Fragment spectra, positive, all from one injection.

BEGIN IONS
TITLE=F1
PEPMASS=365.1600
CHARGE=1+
79.0548 5 C6H7+
81.0704 13 C6H9+
83.0861 10 C6H11+
89.0601 4 C4H9O2+
93.0702 3
95.0859 5 C7H11+
103.0215 3
107.0858 5 C8H11+
109.1014 7 C8H13+
113.0599 15 C6H9O2+
121.0318 3
121.1011 5 C9H13+
131.0525 15
131.0696 4
149.0630 3
163.1478 4
173.0806 15 C8H13O4+
185.0993 11
199.1327 100 C11H19O3+
200.1361 5
203.1095 4
243.1588 4
245.1202 18
246.1235 3
263.1307 8
305.1410 7 C17H21O5+
307.1141 4
331.2104 5
END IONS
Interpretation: Ion formula probably C19H25O7+. Estimated probability 0.57. RT = 3.4 min

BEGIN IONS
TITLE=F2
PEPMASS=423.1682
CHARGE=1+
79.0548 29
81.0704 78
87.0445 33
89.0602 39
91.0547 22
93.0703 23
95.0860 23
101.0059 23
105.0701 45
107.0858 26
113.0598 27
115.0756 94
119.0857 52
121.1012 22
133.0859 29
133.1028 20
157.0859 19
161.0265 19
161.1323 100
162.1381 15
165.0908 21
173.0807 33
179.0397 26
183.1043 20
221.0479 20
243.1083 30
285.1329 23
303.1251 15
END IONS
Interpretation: Fragments with one fitting formula: 161.1323 C12H17+, 121.1012 C9H13+, 119.0857 C9H11+, 107.0858 C8H11+, 105.0701 C8H9+, 95.0860 C7H11+, 93.0703 C7H9+, 91.0547 C7H7+, 89.0602 C4H9O2+, 87.0445 C4H7O2+, 81.0704 C6H9+, 79.0548 C6H7+. Formula candidates: C18H31O9S+, score 0.25. RT = 3.4 min

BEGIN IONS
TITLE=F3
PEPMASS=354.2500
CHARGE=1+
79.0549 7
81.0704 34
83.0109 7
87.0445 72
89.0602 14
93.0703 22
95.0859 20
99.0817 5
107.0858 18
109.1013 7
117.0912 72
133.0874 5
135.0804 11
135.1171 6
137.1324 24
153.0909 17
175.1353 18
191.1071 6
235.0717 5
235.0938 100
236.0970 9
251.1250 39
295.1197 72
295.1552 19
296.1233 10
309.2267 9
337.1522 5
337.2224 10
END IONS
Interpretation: Fragments with one fitting formula: 137.1324 C10H17+, 135.1171 C10H15+, 109.1013 C8H13+, 107.0858 C8H11+, 99.0817 C6H11O+, 95.0859 C7H11+, 93.0703 C7H9+, 89.0602 C4H9O2+, 87.0445 C4H7O2+, 81.0704 C6H9+, 79.0549 C6H7+. RT = 3.4 min

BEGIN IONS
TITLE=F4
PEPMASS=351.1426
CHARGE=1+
79.0548 11 C6H7+
81.0704 7 C6H9+
87.0445 17 C4H7O2+
89.0602 6 C4H9O2+
91.0546 22 C7H7+
93.0703 97 C7H9+
94.0736 15
101.0600 100 C5H9O2+
102.0631 6
107.0858 34 C8H11+
109.1015 10 C8H13+
111.0806 7 C7H11O+
131.0858 5 C10H11+
135.0804 24 C9H11O+
135.1166 5 C10H15+
149.0960 17 C10H13O+
153.0908 45 C9H13O2+
154.0941 9
209.1167 5
213.1119 12 C11H17O4+
215.1284 5 C11H19O4+
231.0992 9 C12H16NaO3+
273.1325 15
274.1362 5
291.1201 38 C14H20NaO5+
292.1226 8
293.1356 6 C14H22NaO5+
351.1410 65 C16H24NaO7+ (precursor)
END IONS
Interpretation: C16H24NaO7+; most likely C16H24O7 as [M+Na]+. No structure assigned. A better scan would help confirm this. Estimated probability 0.86. RT = 3.5 min

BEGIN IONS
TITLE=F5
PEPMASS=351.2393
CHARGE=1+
79.0548 3
81.0704 3
87.0445 3
89.0601 2
91.0547 4
93.0703 13 C7H9+
94.0736 3
95.0858 2
97.0651 1
101.0600 100 C5H9O2+
102.0632 7
107.0857 3
109.1014 2
115.0755 3
117.0911 1
131.0855 1
133.1010 2
135.1168 3
149.0959 2
151.1116 1
153.0908 1
185.0266 1
209.1167 1
213.1471 1
231.0984 1
233.1141 1
291.1203 4
293.1358 7
END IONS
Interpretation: Ion formula probably C17H35O7+. Likely class: Organooxygen compounds. Estimated probability 0.74. RT = 3.6 min

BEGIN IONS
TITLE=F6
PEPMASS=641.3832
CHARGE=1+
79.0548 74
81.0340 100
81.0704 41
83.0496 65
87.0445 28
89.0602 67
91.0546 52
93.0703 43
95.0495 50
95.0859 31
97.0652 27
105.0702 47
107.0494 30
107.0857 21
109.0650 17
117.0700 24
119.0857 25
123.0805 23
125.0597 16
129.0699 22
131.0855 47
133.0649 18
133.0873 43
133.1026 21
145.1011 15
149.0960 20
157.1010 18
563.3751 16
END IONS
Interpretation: Fragments with one fitting formula: 157.1010 C12H13+, 145.1011 C11H13+, 131.0855 C10H11+, 129.0699 C10H9+, 119.0857 C9H11+, 117.0700 C9H9+, 107.0857 C8H11+, 105.0702 C8H9+, 95.0859 C7H11+, 93.0703 C7H9+, 91.0546 C7H7+, 89.0602 C4H9O2+, 87.0445 C4H7O2+, 81.0704 C6H9+, 79.0548 C6H7+. RT = 3.6 min

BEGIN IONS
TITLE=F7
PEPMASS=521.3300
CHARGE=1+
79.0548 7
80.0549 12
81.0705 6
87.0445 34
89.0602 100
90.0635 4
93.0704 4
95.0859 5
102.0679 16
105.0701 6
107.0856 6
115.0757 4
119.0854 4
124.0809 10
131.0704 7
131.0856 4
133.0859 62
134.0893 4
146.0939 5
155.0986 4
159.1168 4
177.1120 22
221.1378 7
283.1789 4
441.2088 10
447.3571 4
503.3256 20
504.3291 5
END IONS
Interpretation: Fragments with one fitting formula: 107.0856 C8H11+, 105.0701 C8H9+, 95.0859 C7H11+, 89.0602 C4H9O2+, 87.0445 C4H7O2+, 81.0705 C6H9+, 79.0548 C6H7+. Formula candidates: C26H49O10+, score 0.22. RT = 3.6 min

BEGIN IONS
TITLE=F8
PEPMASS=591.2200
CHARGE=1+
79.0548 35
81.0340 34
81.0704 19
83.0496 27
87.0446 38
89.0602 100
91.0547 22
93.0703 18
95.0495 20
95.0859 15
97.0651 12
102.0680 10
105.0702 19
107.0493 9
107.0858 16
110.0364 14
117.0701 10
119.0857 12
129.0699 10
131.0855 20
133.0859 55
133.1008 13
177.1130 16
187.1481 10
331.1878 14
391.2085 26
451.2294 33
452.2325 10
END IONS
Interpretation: Fragments with one fitting formula: 131.0855 C10H11+, 129.0699 C10H9+, 119.0857 C9H11+, 117.0701 C9H9+, 107.0858 C8H11+, 105.0702 C8H9+, 95.0859 C7H11+, 93.0703 C7H9+, 91.0547 C7H7+, 89.0602 C4H9O2+, 87.0446 C4H7O2+, 81.0704 C6H9+, 81.0340 C5H5O+, 79.0548 C6H7+. Formula candidates: C33H35O10+, score 0.08. RT = 3.6 min

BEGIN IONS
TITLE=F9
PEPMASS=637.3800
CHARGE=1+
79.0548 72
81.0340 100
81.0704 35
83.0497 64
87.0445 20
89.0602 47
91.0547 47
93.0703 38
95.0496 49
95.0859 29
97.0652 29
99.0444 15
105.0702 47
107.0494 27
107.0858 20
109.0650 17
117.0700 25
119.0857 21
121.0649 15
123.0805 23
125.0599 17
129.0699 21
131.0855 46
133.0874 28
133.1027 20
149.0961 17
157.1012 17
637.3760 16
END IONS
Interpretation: Fragments with one fitting formula: 157.1012 C12H13+, 131.0855 C10H11+, 129.0699 C10H9+, 119.0857 C9H11+, 117.0700 C9H9+, 107.0858 C8H11+, 105.0702 C8H9+, 95.0859 C7H11+, 93.0703 C7H9+, 91.0547 C7H7+, 89.0602 C4H9O2+, 87.0445 C4H7O2+, 81.0704 C6H9+, 81.0340 C5H5O+, 79.0548 C6H7+. Formula candidates: C31H57O13+, score 0.23. RT = 3.6 min

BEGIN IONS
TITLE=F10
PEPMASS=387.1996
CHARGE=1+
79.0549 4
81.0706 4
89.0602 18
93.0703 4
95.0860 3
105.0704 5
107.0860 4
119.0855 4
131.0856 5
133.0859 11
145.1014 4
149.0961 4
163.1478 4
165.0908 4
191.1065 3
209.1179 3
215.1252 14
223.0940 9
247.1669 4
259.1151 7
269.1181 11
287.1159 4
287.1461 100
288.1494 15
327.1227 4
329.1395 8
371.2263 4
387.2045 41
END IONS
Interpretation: Fragments with one fitting formula: 131.0856 C10H11+, 89.0602 C4H9O2+. RT = 3.6 min

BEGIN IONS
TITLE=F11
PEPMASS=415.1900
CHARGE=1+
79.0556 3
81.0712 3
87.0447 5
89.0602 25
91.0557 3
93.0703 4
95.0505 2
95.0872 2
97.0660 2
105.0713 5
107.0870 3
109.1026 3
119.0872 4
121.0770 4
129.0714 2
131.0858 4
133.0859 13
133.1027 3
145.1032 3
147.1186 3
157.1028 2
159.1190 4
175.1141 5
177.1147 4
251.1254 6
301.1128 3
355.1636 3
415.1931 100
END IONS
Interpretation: Fragments with one fitting formula: 131.0858 C10H11+, 97.0660 C6H9O+, 93.0703 C7H9+, 89.0602 C4H9O2+, 87.0447 C4H7O2+. RT = 3.7 min

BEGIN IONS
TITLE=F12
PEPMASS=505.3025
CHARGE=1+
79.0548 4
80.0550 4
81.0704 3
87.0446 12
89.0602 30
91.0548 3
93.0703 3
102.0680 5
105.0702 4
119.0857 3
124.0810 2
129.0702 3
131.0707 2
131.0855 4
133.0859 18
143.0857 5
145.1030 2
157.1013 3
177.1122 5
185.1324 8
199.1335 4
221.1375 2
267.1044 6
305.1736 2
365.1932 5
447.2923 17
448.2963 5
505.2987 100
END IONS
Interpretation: Fragments with one fitting formula: 157.1013 C12H13+, 143.0857 C11H11+, 131.0855 C10H11+, 129.0702 C10H9+, 119.0857 C9H11+, 105.0702 C8H9+, 93.0703 C7H9+, 91.0548 C7H7+, 89.0602 C4H9O2+, 87.0446 C4H7O2+, 81.0704 C6H9+, 79.0548 C6H7+. RT = 3.7 min

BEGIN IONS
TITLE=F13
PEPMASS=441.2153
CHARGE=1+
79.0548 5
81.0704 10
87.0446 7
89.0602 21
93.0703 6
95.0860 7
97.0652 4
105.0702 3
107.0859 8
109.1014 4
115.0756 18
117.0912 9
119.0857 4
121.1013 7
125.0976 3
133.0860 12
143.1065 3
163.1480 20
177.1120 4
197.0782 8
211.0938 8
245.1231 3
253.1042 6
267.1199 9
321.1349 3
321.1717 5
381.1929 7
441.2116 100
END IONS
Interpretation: Precursor loses C2H4O2 to 381.1929. Fragments with one fitting formula: 163.1480 C12H19+, 121.1013 C9H13+, 119.0857 C9H11+, 109.1014 C8H13+, 107.0859 C8H11+, 105.0702 C8H9+, 95.0860 C7H11+, 93.0703 C7H9+, 89.0602 C4H9O2+, 87.0446 C4H7O2+, 81.0704 C6H9+, 79.0548 C6H7+. RT = 3.7 min

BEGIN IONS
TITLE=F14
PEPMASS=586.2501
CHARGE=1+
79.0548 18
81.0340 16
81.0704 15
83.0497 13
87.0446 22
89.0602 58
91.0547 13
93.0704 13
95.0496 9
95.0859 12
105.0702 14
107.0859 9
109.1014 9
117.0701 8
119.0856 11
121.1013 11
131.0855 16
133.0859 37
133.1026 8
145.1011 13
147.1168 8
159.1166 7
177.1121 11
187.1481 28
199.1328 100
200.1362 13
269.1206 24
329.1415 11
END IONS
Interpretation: Fragments with one fitting formula: 159.1166 C12H15+, 147.1168 C11H15+, 145.1011 C11H13+, 131.0855 C10H11+, 121.1013 C9H13+, 119.0856 C9H11+, 117.0701 C9H9+, 109.1014 C8H13+, 107.0859 C8H11+, 105.0702 C8H9+, 95.0859 C7H11+, 93.0704 C7H9+, 91.0547 C7H7+, 89.0602 C4H9O2+, 87.0446 C4H7O2+, 83.0497 C5H7O+, 81.0704 C6H9+, 81.0340 C5H5O+, 79.0548 C6H7+. Formula candidates: C27H40NO13+, score 0.48. RT = 3.7 min

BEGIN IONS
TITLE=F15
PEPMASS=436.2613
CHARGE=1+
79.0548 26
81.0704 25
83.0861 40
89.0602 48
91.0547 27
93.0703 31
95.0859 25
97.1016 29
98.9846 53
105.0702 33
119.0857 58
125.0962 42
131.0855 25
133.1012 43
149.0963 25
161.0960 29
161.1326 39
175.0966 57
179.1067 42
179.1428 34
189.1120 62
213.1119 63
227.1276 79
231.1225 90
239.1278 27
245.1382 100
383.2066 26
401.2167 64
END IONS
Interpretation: Fragments with one fitting formula: 161.1326 C12H17+, 131.0855 C10H11+, 119.0857 C9H11+, 105.0702 C8H9+, 97.1016 C7H13+, 95.0859 C7H11+, 93.0703 C7H9+, 91.0547 C7H7+, 89.0602 C4H9O2+, 83.0861 C6H11+, 81.0704 C6H9+, 79.0548 C6H7+. RT = 3.7 min

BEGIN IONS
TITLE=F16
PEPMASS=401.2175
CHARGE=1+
79.0548 12 C6H7+
81.0705 18 C6H9+
83.0861 100 C6H11+
89.0602 15 C4H9O2+
93.0703 14 C7H9+
95.0859 12 C7H11+
97.1016 62 C7H13+
105.0702 8 C8H9+
107.0859 24 C8H11+
111.0807 52 C7H11O+
121.1013 8 C9H13+
125.0962 79 C8H13O+
129.0911 10 C7H13O2+
133.0860 8
135.0806 8 C9H11O+
139.0755 11 C8H11O2+
153.0910 8 C9H13O2+
157.0858 20 C8H13O3+
171.1012 11 C9H15O3+
175.0964 71 C8H15O4+
176.0999 8
189.1119 59 C9H17O4+
190.1180 9
193.0495 10 C10H9O4+
213.1117 31 C11H17O4+
227.1276 41 C12H19O4+
383.2085 15 C20H31O7+
401.2162 89 C20H33O8+ (precursor)
END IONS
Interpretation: Ion formula probably C20H33O8+. Estimated probability 0.70. RT = 3.8 min

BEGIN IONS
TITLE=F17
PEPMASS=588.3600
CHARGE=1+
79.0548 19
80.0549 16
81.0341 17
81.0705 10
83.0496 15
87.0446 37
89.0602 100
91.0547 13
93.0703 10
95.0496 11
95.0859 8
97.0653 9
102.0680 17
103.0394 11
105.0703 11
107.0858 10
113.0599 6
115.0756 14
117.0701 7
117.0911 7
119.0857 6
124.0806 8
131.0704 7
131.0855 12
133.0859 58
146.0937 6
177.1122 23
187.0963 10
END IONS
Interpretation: Fragments with one fitting formula: 131.0855 C10H11+, 119.0857 C9H11+, 117.0701 C9H9+, 107.0858 C8H11+, 105.0703 C8H9+, 103.0394 C4H7O3+, 95.0859 C7H11+, 93.0703 C7H9+, 91.0547 C7H7+, 89.0602 C4H9O2+, 87.0446 C4H7O2+, 81.0705 C6H9+, 81.0341 C5H5O+, 79.0548 C6H7+. Formula candidates: C26H54NO13+, score 0.37. RT = 3.8 min

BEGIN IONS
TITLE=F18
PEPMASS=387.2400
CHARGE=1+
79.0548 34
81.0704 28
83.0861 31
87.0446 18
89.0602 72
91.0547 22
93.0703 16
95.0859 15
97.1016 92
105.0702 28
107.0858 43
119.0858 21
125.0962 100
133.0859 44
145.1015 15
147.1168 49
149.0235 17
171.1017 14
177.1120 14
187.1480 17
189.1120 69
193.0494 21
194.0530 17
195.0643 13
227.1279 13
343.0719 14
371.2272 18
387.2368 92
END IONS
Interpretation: Formula candidates: C20H35O7+, score 0.60. The first would be C20H34O7 as [M+H]+. Assuming C20H35O7+: fragments: 227.1279 C12H19O4+, 195.0643 C10H11O4+, 193.0494 C10H9O4+, 189.1120 C9H17O4+, 187.1480 C14H19+, 171.1017 C9H15O3+, 149.0235 C8H5O3+, 147.1168 C11H15+, 145.1015 C11H13+, 125.0962 C8H13O+, 119.0858 C9H11+, 107.0858 C8H11+, 105.0702 C8H9+, 97.1016 C7H13+, 95.0859 C7H11+, 93.0703 C7H9+, 91.0547 C7H7+, 89.0602 C4H9O2+, 87.0446 C4H7O2+, 83.0861 C6H11+, 81.0704 C6H9+, 79.0548 C6H7+. RT = 3.8 min

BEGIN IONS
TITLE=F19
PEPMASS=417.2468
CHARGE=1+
79.0547 1 C6H7+
81.0703 1 C6H9+
87.0447 1 C4H7O2+
89.0602 3 C4H9O2+
91.0547 1 C7H7+
93.0703 1 C7H9+
95.0859 1 C7H11+
105.0702 1 C8H9+
109.1014 1 C8H13+
119.0856 2 C9H11+
131.0855 1 C10H11+
133.0861 2
133.1011 2
149.0233 3 C8H5O3+
155.0675 1 C6H12NaO3+
159.1170 1 C12H15+
161.0959 6 C11H13O+
193.0494 1
199.1327 3 C11H19O3+
221.1171 2 C13H17O3+
271.1514 1 C12H24NaO5+
313.1980 6 C15H30NaO5+
314.2010 1
329.1939 1 C15H30NaO6+
371.1971 1
371.2401 16 C18H36NaO6+
372.2435 4
417.2450 100 C19H38NaO8+ (precursor)
END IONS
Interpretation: C19H38NaO8+; most likely C19H38O8 as [M+Na]+. No structure assigned. This ion alone may not settle the call. Estimated probability 0.90. RT = 3.8 min

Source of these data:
Organism or sample type: Homo sapiens
MS platform: Q Exactive
Preparation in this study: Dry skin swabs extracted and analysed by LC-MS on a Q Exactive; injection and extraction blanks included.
Sample: material: skin swab, left hip (dry swab); clinical group: pre rupture; time: 2 days since placement
Data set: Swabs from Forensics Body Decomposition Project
Tags: Corpse, Swab, Decomposition
MassIVE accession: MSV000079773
